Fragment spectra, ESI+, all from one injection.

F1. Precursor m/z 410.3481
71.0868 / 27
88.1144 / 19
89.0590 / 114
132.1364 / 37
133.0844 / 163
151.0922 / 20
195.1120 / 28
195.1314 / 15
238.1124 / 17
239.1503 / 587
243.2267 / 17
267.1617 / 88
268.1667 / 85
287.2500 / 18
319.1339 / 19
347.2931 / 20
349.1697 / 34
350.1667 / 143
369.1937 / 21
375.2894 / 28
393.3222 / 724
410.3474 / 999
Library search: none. Formula: undetermined. Losses from the precursor: NH3 to 393.3222. Low-mass fragments fit 89.0590 C4H9O2+. Possible markers: 89.0590 (polyethylene glycol unit). tR 1.5 min.

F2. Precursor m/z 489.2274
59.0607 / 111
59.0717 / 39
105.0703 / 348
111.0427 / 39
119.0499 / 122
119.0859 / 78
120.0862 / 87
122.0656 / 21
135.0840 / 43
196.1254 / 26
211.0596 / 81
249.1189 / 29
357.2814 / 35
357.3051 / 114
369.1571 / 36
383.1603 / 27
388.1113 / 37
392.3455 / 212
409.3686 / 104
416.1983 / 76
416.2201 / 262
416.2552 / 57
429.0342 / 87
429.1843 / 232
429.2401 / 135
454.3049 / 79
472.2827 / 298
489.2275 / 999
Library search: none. Formula: undetermined. Low-mass fragments fit 119.0859 C9H11+, 105.0703 C8H9+, 59.0607 C2H7N2+. tR 1.5 min.

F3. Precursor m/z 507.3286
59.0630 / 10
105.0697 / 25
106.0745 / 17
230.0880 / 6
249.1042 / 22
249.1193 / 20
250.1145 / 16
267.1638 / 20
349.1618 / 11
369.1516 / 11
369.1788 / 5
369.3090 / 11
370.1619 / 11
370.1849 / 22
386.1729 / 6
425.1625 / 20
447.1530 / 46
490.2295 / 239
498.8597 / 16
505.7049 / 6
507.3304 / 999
Ion formula probably C27H48NaO7+. This ion alone may not settle the call. tR 1.5 min.

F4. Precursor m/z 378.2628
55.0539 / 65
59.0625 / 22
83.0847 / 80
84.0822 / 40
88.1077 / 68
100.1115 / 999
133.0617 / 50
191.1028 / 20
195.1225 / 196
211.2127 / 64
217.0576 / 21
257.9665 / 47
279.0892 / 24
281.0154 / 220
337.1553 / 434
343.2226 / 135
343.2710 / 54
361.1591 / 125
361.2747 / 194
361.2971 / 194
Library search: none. Formula: undetermined. Low-mass fragments fit 100.1115 C6H14N+, 83.0847 C6H11+, 55.0539 C4H7+. tR 1.5 min.

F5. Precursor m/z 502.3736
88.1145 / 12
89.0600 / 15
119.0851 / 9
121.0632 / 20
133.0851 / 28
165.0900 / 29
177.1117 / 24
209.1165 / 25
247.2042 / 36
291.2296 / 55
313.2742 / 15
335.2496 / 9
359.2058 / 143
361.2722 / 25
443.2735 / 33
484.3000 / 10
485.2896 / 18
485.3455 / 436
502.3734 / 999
Assigned ions: 485.3455 C27H49O7+, 359.2058 C18H31O7+. C27H52NO7+; most likely C27H48O7 as [M+NH4]+. No structure assigned. Likely class: Benzene and substituted derivatives. tR 1.5 min.
Chance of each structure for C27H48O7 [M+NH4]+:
- CCCCCCC(C)(C)c1ccc(OCCOCCOCCOCCOCCOCCO)cc1: 13%
- CCCCCCCCCc1ccc(OCCOCCOCCOCCOCCOCCO)cc1: 12%
- not listed: 75%

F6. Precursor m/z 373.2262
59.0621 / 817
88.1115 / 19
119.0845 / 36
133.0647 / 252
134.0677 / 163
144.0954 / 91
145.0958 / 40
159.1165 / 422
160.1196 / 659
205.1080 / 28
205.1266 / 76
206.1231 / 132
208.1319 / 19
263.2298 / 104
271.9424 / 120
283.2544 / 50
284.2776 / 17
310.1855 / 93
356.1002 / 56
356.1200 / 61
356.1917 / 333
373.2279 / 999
Ion formula probably C25H29N2O+. This ion alone may not settle the call. tR 1.5 min.

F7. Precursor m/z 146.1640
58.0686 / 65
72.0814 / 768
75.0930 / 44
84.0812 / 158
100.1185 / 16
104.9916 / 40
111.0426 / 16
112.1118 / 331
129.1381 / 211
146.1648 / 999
Fragment formulas: 129.1381 C7H17N2+, 72.0814 C4H10N+. Likely spermidine, NCCCCNCCCN or a close isomer (C7H19N3, [M+H]+). tR 1.6 min.
Chance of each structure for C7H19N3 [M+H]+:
- spermidine, NCCCCNCCCN: 48%
- not listed: 52%

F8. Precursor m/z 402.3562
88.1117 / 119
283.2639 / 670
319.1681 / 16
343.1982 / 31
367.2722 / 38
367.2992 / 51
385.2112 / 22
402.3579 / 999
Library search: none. Formula candidates: C23H48NO4+ 0.35. Low-mass fragments fit 88.1117 C5H14N+. tR 1.6 min.

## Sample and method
Species: Homo sapiens
Run details: genotype: PNPLA3 I148M variant overexpression; treatment: BSA-oleate; material: HuH-7_Lok liver cell line cells; dose: 200 µM oleate for 24 h; medium: delipidated serum DMEM; strain: HuH-7_Lok
Project: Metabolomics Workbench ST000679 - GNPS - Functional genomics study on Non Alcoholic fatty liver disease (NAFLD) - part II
Tags: Metabolomics Workbench, ST000679, MS analysis
